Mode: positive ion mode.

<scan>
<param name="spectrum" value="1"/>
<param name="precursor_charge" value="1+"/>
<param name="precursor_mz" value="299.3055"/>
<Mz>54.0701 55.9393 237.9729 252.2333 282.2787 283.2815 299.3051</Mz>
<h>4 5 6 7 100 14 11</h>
<assignment>"" "" "" "" "C18H36NO+ (loss of NH3)" "" "C18H39N2O+ precursor"</assignment>
</scan>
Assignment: Likely N-(4-aminobutyl)tetradecanamide, CCCCCCCCCCCCCC(=O)NCCCCN or a close isomer (C18H38N2O, [M+H]+). RT = 2.5 min.
Structure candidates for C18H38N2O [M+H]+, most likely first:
  N-(2-aminoethyl)hexadecanamide, CCCCCCCCCCCCCCCC(=O)NCCN (5%)
  N-(4-aminobutyl)tetradecanamide, CCCCCCCCCCCCCC(=O)NCCCCN (5%)
  not listed (90%)

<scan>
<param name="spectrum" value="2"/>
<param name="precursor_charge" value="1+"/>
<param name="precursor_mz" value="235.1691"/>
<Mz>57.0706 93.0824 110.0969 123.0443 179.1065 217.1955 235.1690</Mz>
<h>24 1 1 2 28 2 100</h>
<assignment>"C4H9+ (loss of C11H14O2)" "" "" "C7H7O2+ (loss of C8H16)" "C11H15O2+ (loss of C4H8)" "" "C15H23O2+ precursor"</assignment>
</scan>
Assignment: Tentatively 3,5-Ditert-butyl-4-hydroxybenzaldehyde, CC(C)(C)c1cc(C=O)cc(C(C)(C)C)c1O or a related isomer (C15H22O2, [M+H]+). RT = 2.5 min.
Structure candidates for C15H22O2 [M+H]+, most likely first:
  3,5-Ditert-butyl-4-hydroxybenzaldehyde, CC(C)(C)c1cc(C=O)cc(C(C)(C)C)c1O (44%)
  3,5-Di-tert-butylsalicylaldehyde, CC(C)(C)c1cc(C=O)c(O)c(C(C)(C)C)c1 (6%)
  not listed (50%)

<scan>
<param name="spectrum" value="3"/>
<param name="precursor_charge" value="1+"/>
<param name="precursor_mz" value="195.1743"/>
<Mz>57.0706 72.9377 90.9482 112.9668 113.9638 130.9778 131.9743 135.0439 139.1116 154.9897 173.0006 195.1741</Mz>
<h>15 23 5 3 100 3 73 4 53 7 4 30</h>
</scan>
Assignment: Ion formula C13H23O+; adduct and structure open. A better scan would help confirm this. Much of the strong signal is not assigned to this ion. RT = 2.6 min

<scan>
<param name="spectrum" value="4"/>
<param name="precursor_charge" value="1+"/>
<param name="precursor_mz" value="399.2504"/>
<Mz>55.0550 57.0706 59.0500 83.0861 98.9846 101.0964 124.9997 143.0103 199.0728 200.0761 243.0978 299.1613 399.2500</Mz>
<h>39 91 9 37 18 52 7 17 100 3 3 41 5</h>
<assignment>"C4H7+" "C4H9+" "C3H7O+" "C6H11+" "H4O4P+" "C6H13O+" "C2H6O4P+" "C2H8O5P+" "C6H16O5P+" "" "" "C12H28O6P+ (loss of C6H12O)" "C18H40O7P+ precursor"</assignment>
</scan>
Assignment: Tentatively Tri(butoxyethyl)phosphate, CCCCOCCOP(=O)(OCCOCCCC)OCCOCCCC (C18H39O7P, [M+H]+). Class: Organic phosphoric acids and derivatives. RT = 2.6 min.
Structure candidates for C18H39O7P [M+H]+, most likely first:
  Tri(butoxyethyl)phosphate, CCCCOCCOP(=O)(OCCOCCCC)OCCOCCCC (57%)
  not listed (43%)

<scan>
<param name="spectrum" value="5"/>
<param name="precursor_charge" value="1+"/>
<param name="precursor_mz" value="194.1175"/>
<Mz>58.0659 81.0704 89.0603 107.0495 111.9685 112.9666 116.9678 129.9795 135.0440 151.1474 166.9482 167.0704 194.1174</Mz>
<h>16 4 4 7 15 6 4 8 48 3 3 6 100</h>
<assignment>"C3H8N+ (loss of C8H8O2)" "C6H9+ (loss of C5H7NO2)" "" "C7H7O+ (loss of C4H9NO)" "" "" "" "" "C8H7O2+ (loss of C3H9N)" "" "" "" "C11H16NO2+ precursor"</assignment>
</scan>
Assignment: Tentatively (4-carboxyphenyl)methyl-trimethylazanium, C[N+](C)(C)Cc1ccc(C(=O)O)cc1 or a related isomer (C11H16NO2, [M]+). RT = 2.6 min.
Structure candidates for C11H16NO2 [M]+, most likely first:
  (4-carboxyphenyl)methyl-trimethylazanium, C[N+](C)(C)Cc1ccc(C(=O)O)cc1 (34%)
  (3-carboxyphenyl)methyl-trimethylazanium, C[N+](C)(C)Cc1cccc(C(=O)O)c1 (6%)
  not listed (60%)

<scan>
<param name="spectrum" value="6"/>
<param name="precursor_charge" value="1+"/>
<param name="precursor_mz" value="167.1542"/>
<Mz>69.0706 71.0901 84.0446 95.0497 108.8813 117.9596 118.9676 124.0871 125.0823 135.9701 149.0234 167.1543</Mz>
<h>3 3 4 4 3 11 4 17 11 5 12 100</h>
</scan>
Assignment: Unassigned. RT = 2.7 min

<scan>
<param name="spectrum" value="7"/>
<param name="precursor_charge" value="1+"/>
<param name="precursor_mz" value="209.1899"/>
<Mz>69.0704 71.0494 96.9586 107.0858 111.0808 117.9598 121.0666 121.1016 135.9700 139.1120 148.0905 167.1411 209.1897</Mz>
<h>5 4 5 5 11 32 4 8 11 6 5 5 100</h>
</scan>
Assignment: Best ion formula, uncertain: C14H25O+. RT = 2.7 min

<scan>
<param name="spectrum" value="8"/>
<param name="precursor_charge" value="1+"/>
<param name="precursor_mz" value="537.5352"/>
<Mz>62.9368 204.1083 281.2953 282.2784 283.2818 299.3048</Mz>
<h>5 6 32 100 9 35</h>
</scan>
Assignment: Ion formula C34H69N2O2+; adduct and structure open. RT = 2.7 min

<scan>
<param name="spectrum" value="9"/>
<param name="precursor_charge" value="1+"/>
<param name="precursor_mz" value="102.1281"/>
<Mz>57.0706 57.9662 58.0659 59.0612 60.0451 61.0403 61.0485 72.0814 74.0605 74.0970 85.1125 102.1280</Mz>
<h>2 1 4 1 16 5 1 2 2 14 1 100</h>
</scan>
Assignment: Ion formula C6H16N+; adduct and structure open. RT = 2.7 min

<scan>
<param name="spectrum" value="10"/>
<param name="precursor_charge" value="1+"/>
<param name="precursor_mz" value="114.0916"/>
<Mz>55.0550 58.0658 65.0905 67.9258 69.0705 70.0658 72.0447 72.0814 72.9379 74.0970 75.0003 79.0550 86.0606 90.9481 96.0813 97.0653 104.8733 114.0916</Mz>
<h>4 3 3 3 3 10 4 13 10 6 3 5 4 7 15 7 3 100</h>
<assignment>"C4H7+ (loss of C2H5NO)" "C3H8N+ (loss of C3H4O)" "" "" "C5H9+ (loss of CH3NO)" "C4H8N+ (loss of C2H4O)" "C3H6NO+ (loss of C3H6)" "C4H10N+ (loss of C2H2O)" "" "" "" "C6H7+ (loss of H2O + NH3)" "C4H8NO+ (loss of C2H4)" "" "C6H10N+ (loss of H2O)" "C6H9O+ (loss of NH3)" "" "C6H12NO+ precursor"</assignment>
</scan>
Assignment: Likely formula C6H11NO ([M+H]+, ion C6H12NO+). RT = 2.7 min.
Structure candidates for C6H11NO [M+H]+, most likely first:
  3-iminohexan-2-one, CCCC(=N)C(C)=O (8%)
  2-Acetylpyrrolidine, CC(=O)C1CCCN1 (5%)
  5-iminohexan-2-one, CC(=N)CCC(C)=O (3%)
  not listed (84%)

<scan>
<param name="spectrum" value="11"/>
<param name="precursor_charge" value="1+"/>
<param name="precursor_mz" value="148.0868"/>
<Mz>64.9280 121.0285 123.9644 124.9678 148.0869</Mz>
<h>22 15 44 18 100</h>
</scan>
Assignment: Best ion formula, uncertain: C8H10N3+. RT = 2.7 min

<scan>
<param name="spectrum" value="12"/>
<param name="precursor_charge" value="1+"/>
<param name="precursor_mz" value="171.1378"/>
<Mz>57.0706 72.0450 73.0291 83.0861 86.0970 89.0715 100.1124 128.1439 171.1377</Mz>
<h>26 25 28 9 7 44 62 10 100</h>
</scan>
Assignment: No annotation. RT = 2.8 min

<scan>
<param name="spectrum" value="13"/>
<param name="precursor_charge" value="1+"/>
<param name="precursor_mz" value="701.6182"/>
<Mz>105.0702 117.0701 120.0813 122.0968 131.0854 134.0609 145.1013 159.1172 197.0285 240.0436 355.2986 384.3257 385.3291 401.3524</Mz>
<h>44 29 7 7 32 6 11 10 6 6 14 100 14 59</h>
<assignment>"C8H9+" "C9H9+" "C8H10N+" "C8H12N+" "C10H11+" "C8H8NO+" "C11H13+" "C12H15+" "" "" "" "C26H42NO+" "" "C26H45N2O+"</assignment>
</scan>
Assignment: Best ion formula, uncertain: C44H81N2O4+. Class: Fatty Acyls. RT = 3.0 min.
Structure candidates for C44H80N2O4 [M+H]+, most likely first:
  CCCCCCC(O)CCCCCCCCCCC(=O)NCc1cccc(CNC(=O)CCCCCCCCCCC(O)CCCCCC)c1 (43%)
  not listed (57%)

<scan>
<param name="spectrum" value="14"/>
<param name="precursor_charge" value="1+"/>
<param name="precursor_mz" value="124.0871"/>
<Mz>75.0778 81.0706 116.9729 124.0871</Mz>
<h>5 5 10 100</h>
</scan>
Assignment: Best ion formula, uncertain: C6H10N3+. RT = 3.5 min

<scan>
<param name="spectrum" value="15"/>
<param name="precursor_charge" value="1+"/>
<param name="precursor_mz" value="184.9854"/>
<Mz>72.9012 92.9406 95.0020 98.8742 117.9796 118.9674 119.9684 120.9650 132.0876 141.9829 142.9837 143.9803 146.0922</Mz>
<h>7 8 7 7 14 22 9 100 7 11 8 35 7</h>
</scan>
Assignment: Reads as inorganic or metal-containing ion. RT = 3.8 min

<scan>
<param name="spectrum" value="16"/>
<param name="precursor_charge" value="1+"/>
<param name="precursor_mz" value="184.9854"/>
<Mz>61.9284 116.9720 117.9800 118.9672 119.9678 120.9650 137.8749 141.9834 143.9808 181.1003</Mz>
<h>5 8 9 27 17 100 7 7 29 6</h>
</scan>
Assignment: Reads as inorganic or metal-containing ion. RT = 4.3 min

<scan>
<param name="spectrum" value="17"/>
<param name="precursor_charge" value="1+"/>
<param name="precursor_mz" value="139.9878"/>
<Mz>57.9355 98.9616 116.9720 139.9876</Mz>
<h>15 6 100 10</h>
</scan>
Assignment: Reads as inorganic or metal-containing ion. RT = 4.4 min

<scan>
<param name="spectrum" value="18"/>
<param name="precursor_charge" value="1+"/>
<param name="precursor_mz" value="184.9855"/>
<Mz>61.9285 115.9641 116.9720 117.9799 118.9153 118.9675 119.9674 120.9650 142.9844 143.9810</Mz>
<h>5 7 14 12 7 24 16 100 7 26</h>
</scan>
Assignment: Reads as inorganic or metal-containing ion. RT = 4.8 min

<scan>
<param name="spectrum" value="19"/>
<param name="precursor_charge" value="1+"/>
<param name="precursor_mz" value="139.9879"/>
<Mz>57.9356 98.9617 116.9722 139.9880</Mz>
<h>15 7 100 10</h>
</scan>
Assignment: Reads as inorganic or metal-containing ion. RT = 4.9 min

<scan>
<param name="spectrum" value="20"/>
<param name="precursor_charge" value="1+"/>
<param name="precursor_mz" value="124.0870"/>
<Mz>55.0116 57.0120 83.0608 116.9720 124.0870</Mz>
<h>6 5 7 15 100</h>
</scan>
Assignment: Best ion formula, uncertain: C6H10N3+. RT = 5.1 min

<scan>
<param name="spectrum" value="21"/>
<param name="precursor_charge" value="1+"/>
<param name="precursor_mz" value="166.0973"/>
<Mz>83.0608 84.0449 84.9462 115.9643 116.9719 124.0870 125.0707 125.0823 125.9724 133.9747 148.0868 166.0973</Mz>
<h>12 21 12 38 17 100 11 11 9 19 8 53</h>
<assignment>"C4H7N2+ (loss of C4H5NO)" "C4H6NO+ (loss of C4H6N2)" "" "" "" "C6H10N3+ (loss of C2H2O)" "C6H9N2O+ (loss of C2H3N)" "" "" "" "C8H10N3+ (loss of H2O)" "C8H12N3O+ precursor"</assignment>
</scan>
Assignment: Likely formula C8H11N3O ([M+H]+, ion C8H12N3O+). A better scan would help confirm this. RT = 5.7 min

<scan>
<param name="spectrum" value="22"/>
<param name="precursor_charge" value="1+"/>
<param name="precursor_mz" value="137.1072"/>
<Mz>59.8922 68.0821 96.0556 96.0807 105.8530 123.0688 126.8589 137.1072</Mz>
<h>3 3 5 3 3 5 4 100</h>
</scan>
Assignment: Best ion formula, uncertain: C8H13N2+. RT = 5.7 min

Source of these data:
Organism listed for the study: Rattus norvegicus
Acquired on: Q Exactive
Sample metadata: method: wash method
Study: ONR Primary - Stool and Plasma
Repository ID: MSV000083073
